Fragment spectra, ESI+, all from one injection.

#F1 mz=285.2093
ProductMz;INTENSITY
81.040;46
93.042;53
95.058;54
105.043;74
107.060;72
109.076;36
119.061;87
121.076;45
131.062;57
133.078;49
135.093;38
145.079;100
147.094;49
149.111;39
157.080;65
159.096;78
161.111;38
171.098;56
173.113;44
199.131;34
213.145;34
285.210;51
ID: Fragments with one fitting formula: 119.061 C7H7N2+, 109.076 C6H9N2+. Retention 508 s.

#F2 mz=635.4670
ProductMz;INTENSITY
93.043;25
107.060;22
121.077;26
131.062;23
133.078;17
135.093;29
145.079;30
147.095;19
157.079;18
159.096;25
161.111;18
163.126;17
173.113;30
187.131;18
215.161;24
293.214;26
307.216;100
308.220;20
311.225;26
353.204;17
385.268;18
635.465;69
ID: Unassigned. Retention 498 s.

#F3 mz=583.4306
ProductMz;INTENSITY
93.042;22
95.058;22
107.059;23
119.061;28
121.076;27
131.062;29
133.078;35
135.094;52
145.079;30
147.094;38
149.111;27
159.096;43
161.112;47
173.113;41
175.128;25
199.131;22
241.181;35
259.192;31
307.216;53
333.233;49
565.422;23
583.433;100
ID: Fragments with one fitting formula: 119.061 C7H7N2+. Retention 512 s.

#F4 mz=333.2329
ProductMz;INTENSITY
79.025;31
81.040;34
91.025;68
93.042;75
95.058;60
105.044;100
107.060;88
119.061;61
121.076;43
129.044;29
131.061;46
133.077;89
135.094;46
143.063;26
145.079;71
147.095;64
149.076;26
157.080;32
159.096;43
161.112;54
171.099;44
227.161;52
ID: Fragments with one fitting formula: 119.061 C7H7N2+, 107.060 C6H7N2+. Retention 493 s.

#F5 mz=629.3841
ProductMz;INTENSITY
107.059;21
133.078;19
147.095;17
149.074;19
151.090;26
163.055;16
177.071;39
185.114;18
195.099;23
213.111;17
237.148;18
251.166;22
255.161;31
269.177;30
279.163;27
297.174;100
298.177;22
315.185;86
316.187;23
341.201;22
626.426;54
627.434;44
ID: Fragments with one fitting formula: 163.055 C13H7+. Retention 467 s.

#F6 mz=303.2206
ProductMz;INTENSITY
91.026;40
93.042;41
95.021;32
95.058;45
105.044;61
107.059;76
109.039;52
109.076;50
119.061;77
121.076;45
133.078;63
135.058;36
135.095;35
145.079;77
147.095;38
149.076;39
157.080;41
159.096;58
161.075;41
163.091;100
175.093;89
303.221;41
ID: No confident match or formula. Retention 506 s.

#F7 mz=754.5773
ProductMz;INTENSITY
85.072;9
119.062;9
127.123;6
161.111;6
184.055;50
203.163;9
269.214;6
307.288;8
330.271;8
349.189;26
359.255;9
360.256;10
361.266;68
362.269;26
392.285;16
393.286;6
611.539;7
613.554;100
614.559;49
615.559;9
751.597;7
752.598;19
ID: Tentative composition C43H81NO7P+. (p = 0.52). Retention 529 s.
Peak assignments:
613.554 = C41H73O3+
611.539 = C41H71O3+

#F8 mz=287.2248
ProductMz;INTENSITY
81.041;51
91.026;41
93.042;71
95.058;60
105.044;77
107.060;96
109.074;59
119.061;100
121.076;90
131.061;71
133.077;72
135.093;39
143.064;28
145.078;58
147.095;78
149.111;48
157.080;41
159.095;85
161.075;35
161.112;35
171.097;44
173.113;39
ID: Fragments with one fitting formula: 119.061 C7H7N2+. Retention 488 s.

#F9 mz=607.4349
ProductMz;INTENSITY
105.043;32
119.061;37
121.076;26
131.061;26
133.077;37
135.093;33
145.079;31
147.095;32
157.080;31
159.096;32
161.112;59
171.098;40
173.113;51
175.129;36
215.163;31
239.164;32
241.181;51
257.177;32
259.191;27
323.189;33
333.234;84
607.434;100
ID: Fragments with one fitting formula: 119.061 C7H7N2+. Retention 513 s.

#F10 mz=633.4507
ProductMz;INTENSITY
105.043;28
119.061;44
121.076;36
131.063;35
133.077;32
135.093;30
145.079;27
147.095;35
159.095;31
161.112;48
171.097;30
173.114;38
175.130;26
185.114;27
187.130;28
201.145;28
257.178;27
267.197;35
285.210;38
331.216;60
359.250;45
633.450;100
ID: Fragments with one fitting formula: 119.061 C7H7N2+. Retention 483 s.

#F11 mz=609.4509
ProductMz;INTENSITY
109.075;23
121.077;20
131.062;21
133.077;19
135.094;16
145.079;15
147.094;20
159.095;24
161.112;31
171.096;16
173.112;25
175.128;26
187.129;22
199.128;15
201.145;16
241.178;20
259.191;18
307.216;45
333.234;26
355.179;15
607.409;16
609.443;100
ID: Fragments with one fitting formula: 109.075 C6H9N2+. Retention 524 s.

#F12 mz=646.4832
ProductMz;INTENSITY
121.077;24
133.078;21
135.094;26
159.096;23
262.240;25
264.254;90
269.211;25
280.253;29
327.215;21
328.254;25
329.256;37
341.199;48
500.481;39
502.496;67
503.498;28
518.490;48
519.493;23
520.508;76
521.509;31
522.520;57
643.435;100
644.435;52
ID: Not annotated. Retention 516 s.

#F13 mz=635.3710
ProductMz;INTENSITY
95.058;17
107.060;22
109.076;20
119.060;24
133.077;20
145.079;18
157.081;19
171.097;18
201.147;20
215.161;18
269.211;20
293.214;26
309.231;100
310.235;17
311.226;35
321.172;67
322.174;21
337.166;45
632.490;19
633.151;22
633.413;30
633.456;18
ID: Fragments with one fitting formula: 119.060 C7H7N2+, 109.076 C6H9N2+, 107.060 C6H7N2+. Retention 521 s.

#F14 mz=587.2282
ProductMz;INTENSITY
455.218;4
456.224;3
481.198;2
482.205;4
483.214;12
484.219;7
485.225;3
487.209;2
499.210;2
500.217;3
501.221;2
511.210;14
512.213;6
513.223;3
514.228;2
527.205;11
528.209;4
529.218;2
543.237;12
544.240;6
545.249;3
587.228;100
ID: Losses from the precursor: CO2 to 543.237, C2H4O2 to 527.205. Retention 459 s.

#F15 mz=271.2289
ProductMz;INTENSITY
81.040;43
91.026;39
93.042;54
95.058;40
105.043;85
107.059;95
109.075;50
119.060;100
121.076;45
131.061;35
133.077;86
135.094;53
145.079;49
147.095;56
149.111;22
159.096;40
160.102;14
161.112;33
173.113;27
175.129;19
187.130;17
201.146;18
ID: Not annotated. Retention 498 s.

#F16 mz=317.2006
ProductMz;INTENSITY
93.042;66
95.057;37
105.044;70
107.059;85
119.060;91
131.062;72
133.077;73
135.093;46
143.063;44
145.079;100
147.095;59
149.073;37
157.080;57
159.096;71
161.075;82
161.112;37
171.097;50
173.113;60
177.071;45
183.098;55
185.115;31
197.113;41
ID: Fragments with one fitting formula: 119.060 C7H7N2+. Retention 490 s.

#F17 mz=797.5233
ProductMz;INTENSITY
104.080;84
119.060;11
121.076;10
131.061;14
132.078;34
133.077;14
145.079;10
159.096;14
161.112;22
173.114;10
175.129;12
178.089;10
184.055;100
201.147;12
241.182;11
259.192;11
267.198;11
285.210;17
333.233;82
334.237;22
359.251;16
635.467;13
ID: Losses from the precursor: C6H10O5 to 635.467. Fragments with one fitting formula: 119.060 C7H7N2+. Retention 493 s.

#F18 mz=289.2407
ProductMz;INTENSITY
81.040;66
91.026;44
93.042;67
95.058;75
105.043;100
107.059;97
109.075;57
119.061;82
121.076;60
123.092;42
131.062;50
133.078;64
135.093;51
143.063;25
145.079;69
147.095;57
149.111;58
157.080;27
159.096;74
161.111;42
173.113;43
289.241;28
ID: Fragments with one fitting formula: 119.061 C7H7N2+. Retention 457 s.

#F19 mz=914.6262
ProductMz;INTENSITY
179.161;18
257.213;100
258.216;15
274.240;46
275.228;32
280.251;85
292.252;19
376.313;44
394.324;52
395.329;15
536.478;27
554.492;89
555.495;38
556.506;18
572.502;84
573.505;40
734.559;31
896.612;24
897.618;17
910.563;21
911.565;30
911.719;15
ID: Losses from the precursor: H2O to 896.612. Retention 525 s.

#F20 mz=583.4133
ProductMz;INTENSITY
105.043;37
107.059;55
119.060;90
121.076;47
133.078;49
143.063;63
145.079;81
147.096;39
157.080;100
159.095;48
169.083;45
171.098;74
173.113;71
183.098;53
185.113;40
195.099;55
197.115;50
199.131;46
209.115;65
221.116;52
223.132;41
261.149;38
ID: Fragments with one fitting formula: 119.060 C7H7N2+. Retention 507 s.

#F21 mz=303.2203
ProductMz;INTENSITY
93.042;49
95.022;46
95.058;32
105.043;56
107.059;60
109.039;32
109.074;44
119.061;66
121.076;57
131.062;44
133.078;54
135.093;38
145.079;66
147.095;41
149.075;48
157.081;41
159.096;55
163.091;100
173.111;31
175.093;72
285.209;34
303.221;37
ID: Losses from the precursor: H2O to 285.209. Fragments with one fitting formula: 119.061 C7H7N2+. Retention 470 s.

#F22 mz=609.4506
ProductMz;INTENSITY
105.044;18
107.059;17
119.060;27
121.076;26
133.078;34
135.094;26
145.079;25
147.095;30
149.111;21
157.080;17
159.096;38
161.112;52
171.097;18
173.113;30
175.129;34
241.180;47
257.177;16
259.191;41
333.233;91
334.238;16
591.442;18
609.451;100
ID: Fragments with one fitting formula: 119.060 C7H7N2+. Retention 478 s.

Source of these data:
Source: Sarcophyton glaucum
Instrument: maXis
Sample metadata: genotype: clade D; extract: dichloromethane-methanol (1:1); latitude and longitude as deposited: 7.21 N, 134.38 E; method: C18 reverse phase, ESI positive, maXis; material: soft coral tissue, dried
Data set: Sarcophyton coral samples from Palau
Repository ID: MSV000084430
